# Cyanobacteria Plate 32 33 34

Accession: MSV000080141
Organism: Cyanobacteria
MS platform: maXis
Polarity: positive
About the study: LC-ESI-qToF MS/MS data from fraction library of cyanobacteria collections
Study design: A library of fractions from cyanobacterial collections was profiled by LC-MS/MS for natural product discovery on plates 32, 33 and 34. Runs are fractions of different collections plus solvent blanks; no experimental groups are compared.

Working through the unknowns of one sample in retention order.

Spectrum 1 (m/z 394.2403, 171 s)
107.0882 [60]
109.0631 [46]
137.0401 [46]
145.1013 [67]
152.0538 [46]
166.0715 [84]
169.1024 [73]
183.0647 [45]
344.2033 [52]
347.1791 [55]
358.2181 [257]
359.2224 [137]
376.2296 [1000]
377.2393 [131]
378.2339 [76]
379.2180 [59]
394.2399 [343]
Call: Tentative composition C22H36NO3S+. This scan alone may not settle the call.
Assigned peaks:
- 394.2399 C22H36NO3S+ (precursor)
- 377.2393 C22H35NO2S+•
- 376.2296 C22H34NO2S+ (H2O lost)
- 358.2181 C22H32NOS+ (2 H2O lost)
- 344.2033 C21H30NOS+ (CH6O2 lost)
- 152.0538 C8H10NS+
- 145.1013 C11H13+

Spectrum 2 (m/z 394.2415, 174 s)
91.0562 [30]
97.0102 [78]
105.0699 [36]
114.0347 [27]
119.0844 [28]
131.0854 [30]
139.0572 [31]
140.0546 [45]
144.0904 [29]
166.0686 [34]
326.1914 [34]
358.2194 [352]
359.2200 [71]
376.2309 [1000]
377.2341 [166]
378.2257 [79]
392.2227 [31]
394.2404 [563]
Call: Tentative composition C22H36NO3S+. This scan alone may not settle the call.
Assigned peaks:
- 394.2404 C22H36NO3S+ (precursor)
- 376.2309 C22H34NO2S+ (H2O lost)
- 358.2194 C22H32NOS+ (2 H2O lost)
- 97.0102 C5H5S+

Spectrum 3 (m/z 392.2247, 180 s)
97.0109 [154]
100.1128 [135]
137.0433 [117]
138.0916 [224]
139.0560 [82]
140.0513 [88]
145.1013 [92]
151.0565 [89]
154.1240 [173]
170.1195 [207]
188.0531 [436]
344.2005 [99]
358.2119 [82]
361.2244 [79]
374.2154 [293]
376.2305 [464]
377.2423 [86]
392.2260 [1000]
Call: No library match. No formula scored well. Losses from the precursor: H2O to 374.2154. Low-mass fragments fit 145.1013 C11H13+, 138.0916 C8H12NO+, 100.1128 C6H14N+.

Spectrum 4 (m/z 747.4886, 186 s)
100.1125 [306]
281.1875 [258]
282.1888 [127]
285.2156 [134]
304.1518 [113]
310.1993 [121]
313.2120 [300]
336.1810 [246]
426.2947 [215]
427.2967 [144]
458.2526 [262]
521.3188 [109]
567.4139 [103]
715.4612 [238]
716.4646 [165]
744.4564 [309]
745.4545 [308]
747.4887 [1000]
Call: Ion formula C40H67N4O9+; adduct and structure open.
Assigned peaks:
- 747.4887 C40H67N4O9+ (precursor)
- 715.4612 C39H63N4O8+ (CH4O lost)
- 427.2967 C26H39N2O3+
- 426.2947 C22H40N3O5+
- 336.1810 C18H26NO5+
- 313.2120 C16H29N2O4+
- 285.2156 C15H29N2O3+
- 281.1875 C15H25N2O3+
- 100.1125 C6H14N+

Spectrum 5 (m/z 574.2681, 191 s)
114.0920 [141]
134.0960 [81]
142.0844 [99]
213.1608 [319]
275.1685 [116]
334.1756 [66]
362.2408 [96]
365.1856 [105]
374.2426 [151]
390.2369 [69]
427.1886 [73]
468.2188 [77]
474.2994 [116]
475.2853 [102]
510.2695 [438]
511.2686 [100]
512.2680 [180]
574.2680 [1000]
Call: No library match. No formula scored well. Low-mass fragments fit 134.0960 C9H12N+, 114.0920 C6H12NO+.

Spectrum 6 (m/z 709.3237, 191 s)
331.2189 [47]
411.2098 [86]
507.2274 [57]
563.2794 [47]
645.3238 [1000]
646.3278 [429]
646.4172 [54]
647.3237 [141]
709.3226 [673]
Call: Tentative composition C35H50N4NaO8S+. This ion alone may not settle the call.
Assigned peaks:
- 709.3226 C35H50N4NaO8S+ (precursor)
- 647.3237 C34H48N4NaO5S+ (CH2O3 lost)

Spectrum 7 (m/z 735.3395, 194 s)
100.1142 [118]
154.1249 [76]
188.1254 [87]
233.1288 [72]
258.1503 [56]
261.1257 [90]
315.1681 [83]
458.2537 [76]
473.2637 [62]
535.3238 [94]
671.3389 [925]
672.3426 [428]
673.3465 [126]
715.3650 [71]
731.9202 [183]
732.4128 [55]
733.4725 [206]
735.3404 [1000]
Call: Tentative composition C37H52N4NaO8S+. This ion alone may not settle the call.

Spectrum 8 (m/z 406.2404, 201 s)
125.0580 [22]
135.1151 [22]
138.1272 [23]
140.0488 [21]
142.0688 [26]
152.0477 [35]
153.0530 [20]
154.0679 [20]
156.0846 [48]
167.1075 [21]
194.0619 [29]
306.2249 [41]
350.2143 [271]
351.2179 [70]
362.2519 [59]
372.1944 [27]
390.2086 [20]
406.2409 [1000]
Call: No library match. No formula scored well. Losses from the precursor: CO2 to 362.2519. Low-mass fragments fit 167.1075 C10H15O2+, 138.1272 C9H16N+.

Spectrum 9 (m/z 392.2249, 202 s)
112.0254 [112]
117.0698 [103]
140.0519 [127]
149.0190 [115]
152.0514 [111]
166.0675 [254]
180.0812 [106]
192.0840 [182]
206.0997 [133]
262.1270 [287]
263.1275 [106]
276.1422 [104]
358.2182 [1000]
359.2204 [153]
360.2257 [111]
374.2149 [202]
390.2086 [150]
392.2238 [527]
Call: Tentative composition C25H30NO3+. This scan alone may not settle the call.

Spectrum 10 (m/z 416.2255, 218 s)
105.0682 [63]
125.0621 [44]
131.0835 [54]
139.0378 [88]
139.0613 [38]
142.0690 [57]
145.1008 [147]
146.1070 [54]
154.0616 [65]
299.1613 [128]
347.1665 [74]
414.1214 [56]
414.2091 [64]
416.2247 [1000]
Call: Tentative composition C24H34NO3S+. This scan alone may not settle the call.

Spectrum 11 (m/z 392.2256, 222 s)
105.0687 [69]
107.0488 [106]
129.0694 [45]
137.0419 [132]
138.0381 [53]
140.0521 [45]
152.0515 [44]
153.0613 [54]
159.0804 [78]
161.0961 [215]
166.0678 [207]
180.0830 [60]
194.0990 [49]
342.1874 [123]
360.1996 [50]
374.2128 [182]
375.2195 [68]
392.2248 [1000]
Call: Tentative composition C22H34NO3S+.
Assigned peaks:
- 392.2248 C22H34NO3S+ (precursor)
- 374.2128 C22H32NO2S+ (H2O lost)
- 360.1996 C21H30NO2S+ (CH4O lost)
- 342.1874 C21H28NOS+ (CH6O2 lost)
- 194.0990 C11H16NS+
- 180.0830 C10H14NS+
- 166.0678 C9H12NS+
- 161.0961 C11H13O+
- 159.0804 C11H11O+
- 153.0613 C8H11NS+•
- 140.0521 C7H10NS+
- 138.0381 C7H8NS+
- 137.0419 C8H9S+
- 129.0694 C10H9+
- 107.0488 C7H7O+

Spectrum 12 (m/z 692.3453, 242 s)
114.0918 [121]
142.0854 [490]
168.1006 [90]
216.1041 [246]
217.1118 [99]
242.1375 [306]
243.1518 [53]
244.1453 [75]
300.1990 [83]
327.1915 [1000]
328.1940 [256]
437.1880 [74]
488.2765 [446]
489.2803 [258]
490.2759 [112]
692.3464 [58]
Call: Tentative composition C37H50N5O6S+. This ion alone may not settle the call.
Assigned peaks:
- 692.3464 C37H50N5O6S+ (precursor)
- 327.1915 C16H27N2O5+
- 300.1990 C16H30NO2S+
- 244.1453 C14H18N3O+
- 243.1518 C12H23N2OS+
- 242.1375 C12H20NO4+
- 217.1118 C8H17N4OS+
- 216.1041 C10H18NO2S+
- 142.0854 C7H12NO2+
- 114.0918 C6H12NO+

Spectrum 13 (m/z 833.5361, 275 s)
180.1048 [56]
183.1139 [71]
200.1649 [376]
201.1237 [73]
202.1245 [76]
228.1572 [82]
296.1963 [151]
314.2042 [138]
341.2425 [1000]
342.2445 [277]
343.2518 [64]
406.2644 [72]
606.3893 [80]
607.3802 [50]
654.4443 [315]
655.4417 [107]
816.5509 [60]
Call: Ion C43H73N6O10+, likely [M+H]+ of C43H72N6O10; structure open.
Assigned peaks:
- 606.3893 C31H52N5O7+
- 406.2644 C17H36N5O6+
- 314.2042 C10H28N5O6+
- 296.1963 C15H26N3O3+
- 201.1237 C9H17N2O3+
- 200.1649 C11H22NO2+
- 183.1139 C9H15N2O2+

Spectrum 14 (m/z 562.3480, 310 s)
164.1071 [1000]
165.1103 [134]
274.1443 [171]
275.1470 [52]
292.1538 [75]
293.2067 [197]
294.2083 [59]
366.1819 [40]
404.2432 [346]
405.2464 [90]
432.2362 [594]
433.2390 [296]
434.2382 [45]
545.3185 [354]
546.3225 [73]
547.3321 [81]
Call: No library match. Tentative formulas, best first: C30H48N3O7+, score 0.62. If C30H48N3O7+: peaks explained: 545.3185 C30H45N2O7+, 432.2362 C24H34NO6+, 404.2432 C23H34NO5+, 293.2067 C13H29N2O5+, 292.1538 C16H22NO4+, 274.1443 C16H20NO3+, 164.1071 C10H14NO+. Losses from the precursor: NH3 to 545.3185.

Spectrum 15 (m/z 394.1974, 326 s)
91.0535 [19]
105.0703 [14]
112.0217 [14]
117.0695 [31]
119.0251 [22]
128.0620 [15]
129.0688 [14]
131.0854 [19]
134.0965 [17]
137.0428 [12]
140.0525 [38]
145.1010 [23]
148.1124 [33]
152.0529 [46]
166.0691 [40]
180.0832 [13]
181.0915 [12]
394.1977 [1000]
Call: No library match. No formula scored well. Low-mass fragments fit 148.1124 C10H14N+, 145.1010 C11H13+, 134.0965 C9H12N+, 131.0854 C10H11+, 117.0695 C9H9+, 105.0703 C8H9+, 91.0535 C7H7+. Often a marker: 91.0535 (benzyl or tropylium); isomers are possible.

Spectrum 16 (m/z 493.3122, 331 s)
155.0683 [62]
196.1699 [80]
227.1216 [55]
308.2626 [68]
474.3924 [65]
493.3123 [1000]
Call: Tentative composition C26H46NaO7+. This scan alone may not settle the call.

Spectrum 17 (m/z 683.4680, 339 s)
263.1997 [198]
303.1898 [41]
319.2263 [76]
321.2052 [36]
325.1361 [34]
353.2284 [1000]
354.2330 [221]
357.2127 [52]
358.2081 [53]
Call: Tentative composition C36H68NaO10+.
Assigned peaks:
- 357.2127 C15H33O9+

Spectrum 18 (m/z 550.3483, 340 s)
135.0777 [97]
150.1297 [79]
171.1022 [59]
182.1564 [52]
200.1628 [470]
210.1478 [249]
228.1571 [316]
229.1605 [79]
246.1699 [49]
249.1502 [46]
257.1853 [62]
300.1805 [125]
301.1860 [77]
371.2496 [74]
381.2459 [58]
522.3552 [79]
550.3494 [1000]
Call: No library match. No formula scored well. Losses from the precursor: CO to 522.3552. Low-mass fragments fit 171.1022 C9H15O3+.

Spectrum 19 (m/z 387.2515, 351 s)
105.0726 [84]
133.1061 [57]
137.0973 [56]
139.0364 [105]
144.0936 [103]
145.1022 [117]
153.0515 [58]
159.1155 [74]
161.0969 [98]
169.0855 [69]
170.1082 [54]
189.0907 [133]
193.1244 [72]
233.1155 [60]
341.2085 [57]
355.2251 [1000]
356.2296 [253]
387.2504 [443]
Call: Ion C24H35O4+, likely [M+H]+ of C24H34O4; structure open.
Assigned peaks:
- 387.2504 C24H35O4+ (precursor)
- 355.2251 C23H31O3+ (CH4O lost)
- 233.1155 C14H17O3+
- 189.0907 C12H13O2+
- 169.0855 C9H13O3+
- 161.0969 C11H13O+
- 145.1022 C11H13+
- 144.0936 C11H12+•

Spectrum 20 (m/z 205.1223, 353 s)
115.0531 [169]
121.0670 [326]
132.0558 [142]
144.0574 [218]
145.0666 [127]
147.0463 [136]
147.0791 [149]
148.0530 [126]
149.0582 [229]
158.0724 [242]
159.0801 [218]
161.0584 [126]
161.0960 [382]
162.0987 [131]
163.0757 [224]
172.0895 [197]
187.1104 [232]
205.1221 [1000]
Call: Ion formula C13H17O2+; adduct and structure open. This scan alone may not settle the call.

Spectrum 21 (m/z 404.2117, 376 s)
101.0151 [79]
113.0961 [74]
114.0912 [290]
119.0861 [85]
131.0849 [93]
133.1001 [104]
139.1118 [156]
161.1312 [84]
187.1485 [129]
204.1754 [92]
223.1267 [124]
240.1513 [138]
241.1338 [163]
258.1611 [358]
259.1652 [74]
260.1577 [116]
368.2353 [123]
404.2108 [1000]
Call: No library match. No formula scored well. Losses from the precursor: HCl to 368.2353. Low-mass fragments fit 131.0849 C10H11+, 119.0861 C9H11+.

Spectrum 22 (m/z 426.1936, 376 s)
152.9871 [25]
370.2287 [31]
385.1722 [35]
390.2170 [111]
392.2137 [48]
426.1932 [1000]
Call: Tentative composition C24H29ClN3O2+. This scan alone may not settle the call.

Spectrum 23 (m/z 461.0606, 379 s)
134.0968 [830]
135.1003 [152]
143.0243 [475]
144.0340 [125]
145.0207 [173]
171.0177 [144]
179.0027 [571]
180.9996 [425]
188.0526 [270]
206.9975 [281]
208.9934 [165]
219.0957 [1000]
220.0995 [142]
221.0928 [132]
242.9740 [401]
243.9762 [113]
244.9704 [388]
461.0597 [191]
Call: Tentatively Barbamide, COC(=CC(=O)N(C)C(Cc1ccccc1)c1nccs1)CC(C)C(Cl)(Cl)Cl (C20H23Cl3N2O2S, [M+H]+).
Chance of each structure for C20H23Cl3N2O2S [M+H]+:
- Barbamide, COC(=CC(=O)N(C)C(Cc1ccccc1)c1nccs1)CC(C)C(Cl)(Cl)Cl, p=0.55
- not listed, p=0.45
Assigned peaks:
- 461.0597 C20H24Cl3N2O2S+ (precursor)
- 244.9704 C9H7Cl2N2S+
- 242.9740 C6H9Cl2N2O2S+
- 208.9934 C9H6ClN2S+
- 188.0526 C11H10NS+
- 134.0968 C9H12N+

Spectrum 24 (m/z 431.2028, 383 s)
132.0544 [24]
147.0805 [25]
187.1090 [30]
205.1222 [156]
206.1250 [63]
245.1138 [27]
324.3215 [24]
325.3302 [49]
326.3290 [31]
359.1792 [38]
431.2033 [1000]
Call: Ion C22H32NaO7+, likely [M+Na]+ of C22H32O7; structure open.
Chance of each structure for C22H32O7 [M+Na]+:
- Anaenoic acid, CCCCCc1cccc(OC)c1C(=O)OC(C(=O)OC(C)C(=O)O)C(C)CC, p=0.50
- not listed, p=0.50
Assigned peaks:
- 431.2033 C22H32NaO7+ (precursor)
- 245.1138 C13H18NaO3+
- 205.1222 C13H17O2+
- 187.1090 C11H16NaO+
- 147.0805 C10H11O+

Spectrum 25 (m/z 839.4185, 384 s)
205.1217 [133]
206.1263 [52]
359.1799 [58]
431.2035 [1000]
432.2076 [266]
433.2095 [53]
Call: Tentative composition C44H64NaO14+.
Assigned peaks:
- 359.1799 C28H23+
- 205.1217 C13H17O2+
